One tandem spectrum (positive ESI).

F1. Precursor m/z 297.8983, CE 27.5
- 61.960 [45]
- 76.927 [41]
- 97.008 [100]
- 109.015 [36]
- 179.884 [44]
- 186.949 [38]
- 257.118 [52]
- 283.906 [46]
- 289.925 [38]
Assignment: Likely inorganic or metal-containing ion. The spectrum may be mixed. tR 33.7 min.

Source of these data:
Organism: Homo sapiens
MS platform: Thermo Q Exactive Orbitrap
Study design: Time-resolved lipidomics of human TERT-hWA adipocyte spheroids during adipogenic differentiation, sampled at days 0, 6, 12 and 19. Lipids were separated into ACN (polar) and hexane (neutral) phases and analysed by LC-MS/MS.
Treatment: adipogenic differentiation cocktail
Strain: TERT-hWA
Extract: hexane phase
Time: day 19
Material: Adipocyte spheroids
Method: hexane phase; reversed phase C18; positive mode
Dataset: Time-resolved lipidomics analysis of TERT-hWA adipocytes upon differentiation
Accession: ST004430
